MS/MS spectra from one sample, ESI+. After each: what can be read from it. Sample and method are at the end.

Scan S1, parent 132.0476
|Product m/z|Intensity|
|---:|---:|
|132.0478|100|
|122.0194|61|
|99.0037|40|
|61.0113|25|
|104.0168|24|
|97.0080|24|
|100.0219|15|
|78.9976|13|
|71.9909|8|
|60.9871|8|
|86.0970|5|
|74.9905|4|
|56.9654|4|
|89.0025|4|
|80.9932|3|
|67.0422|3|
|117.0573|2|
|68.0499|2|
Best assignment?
Ion formula probably C5H10NOS+. It comes off at 471 s.

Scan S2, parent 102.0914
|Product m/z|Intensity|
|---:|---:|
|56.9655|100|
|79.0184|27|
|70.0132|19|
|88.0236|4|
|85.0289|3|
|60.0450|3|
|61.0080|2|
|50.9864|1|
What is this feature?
Ion formula probably C5H12NO+. This spectrum alone may not be enough to confirm it. Much of the strong signal is not assigned to this ion. It comes off at 455 s.

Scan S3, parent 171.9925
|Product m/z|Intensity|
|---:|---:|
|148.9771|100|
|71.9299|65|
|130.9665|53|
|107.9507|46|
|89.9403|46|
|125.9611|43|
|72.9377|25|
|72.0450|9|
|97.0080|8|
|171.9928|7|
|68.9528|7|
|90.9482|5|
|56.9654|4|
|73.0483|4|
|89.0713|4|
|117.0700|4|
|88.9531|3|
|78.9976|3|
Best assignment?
Reads as inorganic or metal-containing ion. It comes off at 455 s.

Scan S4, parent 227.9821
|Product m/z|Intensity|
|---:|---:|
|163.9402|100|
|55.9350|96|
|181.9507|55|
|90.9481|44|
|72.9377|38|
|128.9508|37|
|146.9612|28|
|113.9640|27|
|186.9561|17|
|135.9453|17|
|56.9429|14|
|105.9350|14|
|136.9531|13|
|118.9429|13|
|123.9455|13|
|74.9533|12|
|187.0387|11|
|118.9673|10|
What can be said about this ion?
Reads as inorganic or metal-containing ion. It comes off at 454 s.

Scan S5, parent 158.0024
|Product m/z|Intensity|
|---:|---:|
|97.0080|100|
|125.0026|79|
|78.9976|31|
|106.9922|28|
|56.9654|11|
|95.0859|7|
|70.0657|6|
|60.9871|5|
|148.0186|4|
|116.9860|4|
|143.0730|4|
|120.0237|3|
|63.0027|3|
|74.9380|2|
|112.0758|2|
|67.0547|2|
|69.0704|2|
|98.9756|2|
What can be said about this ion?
No confident formula. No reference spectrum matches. It comes off at 459 s.

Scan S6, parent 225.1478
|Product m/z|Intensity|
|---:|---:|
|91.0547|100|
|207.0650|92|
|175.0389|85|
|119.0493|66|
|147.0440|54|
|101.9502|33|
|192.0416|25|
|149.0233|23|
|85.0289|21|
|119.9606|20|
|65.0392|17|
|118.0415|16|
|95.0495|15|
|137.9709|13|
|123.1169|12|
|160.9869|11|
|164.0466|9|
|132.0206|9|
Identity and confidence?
Ion formula C13H21O3+; adduct and structure open. This ion alone may not settle the call. Much of the strong signal is not assigned to this ion. It comes off at 458 s.

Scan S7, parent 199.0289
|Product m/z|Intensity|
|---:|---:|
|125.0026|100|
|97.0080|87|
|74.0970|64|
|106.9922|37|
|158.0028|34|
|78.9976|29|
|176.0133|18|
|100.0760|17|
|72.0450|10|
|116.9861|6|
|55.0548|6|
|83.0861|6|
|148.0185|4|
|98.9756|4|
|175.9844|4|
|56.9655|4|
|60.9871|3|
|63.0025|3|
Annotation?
Fragments with one fitting formula: 72.0450 C3H6NO+, 55.0548 C4H7+. No confident formula. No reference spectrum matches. It comes off at 457 s.

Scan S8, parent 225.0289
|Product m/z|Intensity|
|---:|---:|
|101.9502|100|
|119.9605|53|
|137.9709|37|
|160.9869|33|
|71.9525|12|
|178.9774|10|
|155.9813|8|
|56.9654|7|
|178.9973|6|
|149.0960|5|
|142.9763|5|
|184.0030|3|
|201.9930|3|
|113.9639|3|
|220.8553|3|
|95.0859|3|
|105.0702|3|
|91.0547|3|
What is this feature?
Reads as inorganic or metal-containing ion. It comes off at 474 s.

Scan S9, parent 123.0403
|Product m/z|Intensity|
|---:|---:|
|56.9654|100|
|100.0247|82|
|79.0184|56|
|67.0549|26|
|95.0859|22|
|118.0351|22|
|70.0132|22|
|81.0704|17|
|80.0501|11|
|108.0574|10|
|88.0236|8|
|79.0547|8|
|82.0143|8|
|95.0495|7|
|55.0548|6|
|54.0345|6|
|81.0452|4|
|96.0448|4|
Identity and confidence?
Fragments with one fitting formula: 67.0549 C5H7+, 55.0548 C4H7+, 54.0345 C3H4N+. No confident formula. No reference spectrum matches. It comes off at 468 s.

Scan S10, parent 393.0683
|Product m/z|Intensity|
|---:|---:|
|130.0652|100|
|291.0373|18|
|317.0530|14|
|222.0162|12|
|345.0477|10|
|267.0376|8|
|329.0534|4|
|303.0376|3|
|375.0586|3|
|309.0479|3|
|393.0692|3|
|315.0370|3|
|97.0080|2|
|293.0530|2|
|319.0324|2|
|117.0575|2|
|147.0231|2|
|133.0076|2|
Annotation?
Formula candidates: C13H18N2O10P+ (91% of fragment height). If right, neutral C13H17N2O10P, [M+H]+. If C13H18N2O10P+: fragments: 329.0534 C12H14N2O7P+, 317.0530 C11H14N2O7P+, 291.0373 C9H12N2O7P+, 267.0376 C7H12N2O7P+, 222.0162 C6H9NO6P+, 130.0652 C9H8N+. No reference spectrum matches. It comes off at 464 s.

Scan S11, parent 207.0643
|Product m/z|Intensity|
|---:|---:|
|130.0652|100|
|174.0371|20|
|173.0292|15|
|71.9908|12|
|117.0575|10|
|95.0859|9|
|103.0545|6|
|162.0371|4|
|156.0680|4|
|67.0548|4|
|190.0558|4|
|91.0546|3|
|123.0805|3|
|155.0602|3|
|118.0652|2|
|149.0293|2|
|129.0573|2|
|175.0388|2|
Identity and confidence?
Ion formula C11H11O4+; adduct and structure open. A better scan would help confirm this. Much of the strong signal is not assigned to this ion. It comes off at 464 s.

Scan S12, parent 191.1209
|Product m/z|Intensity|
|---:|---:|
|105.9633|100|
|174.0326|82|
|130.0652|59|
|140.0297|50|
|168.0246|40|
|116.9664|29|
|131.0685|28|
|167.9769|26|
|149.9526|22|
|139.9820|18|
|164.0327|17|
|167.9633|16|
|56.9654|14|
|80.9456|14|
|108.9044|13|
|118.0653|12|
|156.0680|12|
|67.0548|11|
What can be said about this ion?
Ion formula probably C8H19N2OS+. This ion alone may not settle the call. Much of the strong signal is not assigned to this ion. It comes off at 468 s.

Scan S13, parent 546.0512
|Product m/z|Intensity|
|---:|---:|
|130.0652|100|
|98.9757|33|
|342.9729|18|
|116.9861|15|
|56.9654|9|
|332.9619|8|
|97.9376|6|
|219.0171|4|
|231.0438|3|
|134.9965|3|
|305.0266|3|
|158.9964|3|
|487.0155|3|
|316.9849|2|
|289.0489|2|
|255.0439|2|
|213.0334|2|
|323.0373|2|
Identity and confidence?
Precursor loses C8H13NO5 to 342.9729. Fragments with one fitting formula: 130.0652 C9H8N+. Possible markers: 130.0652 (indole methylene). No confident formula. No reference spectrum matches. It comes off at 467 s.

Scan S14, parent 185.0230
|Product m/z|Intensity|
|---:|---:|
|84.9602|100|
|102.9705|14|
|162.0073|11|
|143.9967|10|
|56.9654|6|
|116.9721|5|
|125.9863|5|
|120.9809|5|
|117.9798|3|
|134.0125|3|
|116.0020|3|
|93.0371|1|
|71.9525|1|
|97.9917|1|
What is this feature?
Probably not a sample metabolite as such: calcium adduct ion, CaC5H9N2O3+. It comes off at 460 s.

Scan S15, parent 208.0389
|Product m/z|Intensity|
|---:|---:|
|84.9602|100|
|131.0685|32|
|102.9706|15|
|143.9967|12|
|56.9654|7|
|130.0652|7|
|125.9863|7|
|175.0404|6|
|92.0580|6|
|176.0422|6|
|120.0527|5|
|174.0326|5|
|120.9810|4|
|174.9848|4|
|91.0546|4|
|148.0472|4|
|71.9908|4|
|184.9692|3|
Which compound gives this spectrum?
Probably not a sample metabolite as such: calcium adduct ion, CaC7H10N3O2+. It comes off at 461 s.

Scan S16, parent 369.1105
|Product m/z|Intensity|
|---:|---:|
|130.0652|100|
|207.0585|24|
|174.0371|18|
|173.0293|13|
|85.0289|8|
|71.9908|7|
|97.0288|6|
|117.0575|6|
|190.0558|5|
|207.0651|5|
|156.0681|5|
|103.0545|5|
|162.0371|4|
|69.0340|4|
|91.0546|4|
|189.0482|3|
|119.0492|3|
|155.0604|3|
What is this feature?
[M+H]+ of C16H20N2O6S, probably 3-Indolylmethyldesulfoglucosinolate, OCC1OC(SC(Cc2c[nH]c3ccccc23)=NO)C(O)C(O)C1O. It comes off at 461 s.
Peaks: 207.0651 C11H11O4+; 207.0585 C10H11N2OS+ (*SC(Cc1c[nH]c2ccccc12)=NO); 174.0371 C10H8NS+; 173.0293 C10H7NS+•; 162.0371 C9H8NS+; 130.0652 C9H8N+ indolylmethyl (quinolinium); 103.0545 C8H7+; 97.0288 C5H5O2+; 85.0289 C4H5O2+; 71.9908 C2H2NS+
Possible structures for C16H20N2O6S [M+H]+ (probability): 3-Indolylmethyldesulfoglucosinolate, OCC1OC(SC(Cc2c[nH]c3ccccc23)=NO)C(O)C(O)C1O: 73%; other: 27%

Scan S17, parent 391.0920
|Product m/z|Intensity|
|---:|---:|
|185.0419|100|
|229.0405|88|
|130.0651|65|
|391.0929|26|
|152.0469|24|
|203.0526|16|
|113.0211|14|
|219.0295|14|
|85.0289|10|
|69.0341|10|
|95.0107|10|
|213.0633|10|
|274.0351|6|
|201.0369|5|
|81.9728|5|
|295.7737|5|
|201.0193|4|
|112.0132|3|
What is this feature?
Tentatively 3-Indolylmethyldesulfoglucosinolate, OCC1OC(SC(Cc2c[nH]c3ccccc23)=NO)C(O)C(O)C1O (C16H20N2O6S, [M+Na]+). It comes off at 462 s.
Peaks: 391.0929 precursor; 229.0405 C10H10N2NaOS+; 213.0633 C10H10N2NaO2+; 152.0469 C9H7NNa+; 130.0651 C9H8N+; 113.0211 C3H6NaO3+; 95.0107 C3H4NaO2+; 85.0289 C4H5O2+; 81.9728 CHNNaS+; 69.0341 C4H5O+
Possible structures for C16H20N2O6S [M+Na]+ (probability): 3-Indolylmethyldesulfoglucosinolate, OCC1OC(SC(Cc2c[nH]c3ccccc23)=NO)C(O)C(O)C1O: 53%; OCC1OC(ON=C(S)Cc2c[nH]c3ccccc23)C(O)C(O)C1O (in silico): 3%; other: 44%

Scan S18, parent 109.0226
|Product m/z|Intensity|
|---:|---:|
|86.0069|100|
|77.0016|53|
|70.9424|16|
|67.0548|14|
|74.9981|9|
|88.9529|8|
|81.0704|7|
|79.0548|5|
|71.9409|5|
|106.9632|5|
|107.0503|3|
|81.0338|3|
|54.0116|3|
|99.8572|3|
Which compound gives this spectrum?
No confident formula. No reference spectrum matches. It comes off at 454 s.

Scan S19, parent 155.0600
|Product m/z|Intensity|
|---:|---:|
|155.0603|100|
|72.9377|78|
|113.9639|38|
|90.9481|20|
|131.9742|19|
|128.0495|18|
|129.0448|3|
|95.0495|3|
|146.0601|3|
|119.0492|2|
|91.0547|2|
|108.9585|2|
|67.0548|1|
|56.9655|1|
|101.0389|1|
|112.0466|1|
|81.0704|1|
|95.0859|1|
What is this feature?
Ion formula probably C10H7N2+. Possibly formed in the source. Much of the strong signal is not assigned to this ion. It comes off at 464 s.

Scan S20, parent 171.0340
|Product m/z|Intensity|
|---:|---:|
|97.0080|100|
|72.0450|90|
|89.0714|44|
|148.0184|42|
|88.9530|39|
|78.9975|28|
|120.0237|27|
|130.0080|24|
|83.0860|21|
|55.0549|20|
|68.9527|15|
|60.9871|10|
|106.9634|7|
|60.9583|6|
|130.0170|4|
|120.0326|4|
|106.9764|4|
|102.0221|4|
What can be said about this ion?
Fragments with one fitting formula: 55.0549 C4H7+. No confident formula. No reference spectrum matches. It comes off at 455 s.

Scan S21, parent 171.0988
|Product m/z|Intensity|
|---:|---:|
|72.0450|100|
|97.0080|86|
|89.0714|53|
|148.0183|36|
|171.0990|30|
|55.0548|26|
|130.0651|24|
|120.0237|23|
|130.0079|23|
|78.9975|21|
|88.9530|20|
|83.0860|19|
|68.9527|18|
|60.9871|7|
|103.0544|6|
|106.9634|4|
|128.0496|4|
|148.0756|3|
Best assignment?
No confident formula. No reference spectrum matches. It comes off at 464 s.

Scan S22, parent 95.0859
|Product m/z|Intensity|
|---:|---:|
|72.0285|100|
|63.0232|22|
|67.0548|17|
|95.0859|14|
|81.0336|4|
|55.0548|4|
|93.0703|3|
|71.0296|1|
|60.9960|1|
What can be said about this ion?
Precursor loses C2H4 to 67.0548. Fragments with one fitting formula: 67.0548 C5H7+. No confident formula. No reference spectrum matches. It comes off at 465 s.

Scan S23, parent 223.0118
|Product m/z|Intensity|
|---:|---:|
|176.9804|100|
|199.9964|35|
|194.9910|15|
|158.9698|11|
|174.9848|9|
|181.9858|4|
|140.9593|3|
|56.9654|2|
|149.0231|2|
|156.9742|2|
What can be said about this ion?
Reads as metal adduct ion. It comes off at 474 s.

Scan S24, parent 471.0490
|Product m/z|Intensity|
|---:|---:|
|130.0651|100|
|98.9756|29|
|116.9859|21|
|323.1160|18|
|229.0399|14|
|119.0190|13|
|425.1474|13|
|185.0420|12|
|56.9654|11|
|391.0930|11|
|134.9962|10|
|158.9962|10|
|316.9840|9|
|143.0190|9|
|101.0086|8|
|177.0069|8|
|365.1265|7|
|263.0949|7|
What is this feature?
[M+Na]+ of C16H20N2O9S2; probably Indolylmethyl glucosinolate, O=S(=O)(O)ON=C(Cc1c[nH]c2ccccc12)SC1OC(CO)C(O)C(O)C1O or a near isomer. It comes off at 466 s.
Peaks: 391.0930 C16H20N2NaO6S+; 158.9962 C2H7O6S+; 143.0190 C2H7O7+; 130.0651 C9H8N+; 98.9756 H3O4S+
Possible structures for C16H20N2O9S2 [M+Na]+ (probability): Indolylmethyl glucosinolate, O=S(=O)(O)ON=C(Cc1c[nH]c2ccccc12)SC1OC(CO)C(O)C(O)C1O: 11%; O=S(=O)(O)ON=C(Cc1cc2ccccc2[nH]1)SC1OC(CO)C(O)C(O)C1O: 5%; other: 84%

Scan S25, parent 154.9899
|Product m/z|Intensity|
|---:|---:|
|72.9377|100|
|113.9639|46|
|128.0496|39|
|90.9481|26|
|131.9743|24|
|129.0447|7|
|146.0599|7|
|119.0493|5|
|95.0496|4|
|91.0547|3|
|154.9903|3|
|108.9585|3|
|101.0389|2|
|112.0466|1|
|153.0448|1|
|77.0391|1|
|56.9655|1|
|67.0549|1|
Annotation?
Reads as inorganic or metal-containing ion. It comes off at 470 s.

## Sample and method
Organism or sample type: Arabidopsis thaliana
Acquired on: Q Exactive
Preparation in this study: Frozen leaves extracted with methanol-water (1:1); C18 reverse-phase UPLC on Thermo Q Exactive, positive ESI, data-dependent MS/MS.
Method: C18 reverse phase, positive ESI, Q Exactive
Setting: ambient light
Material: leaves
Extract: methanol-water (1:1)
Genotype: wild type (Col)
Treatment: wounding
Time: 3 h after wounding
Dataset: Athaliana WT mutant 0-6h positive mode
MassIVE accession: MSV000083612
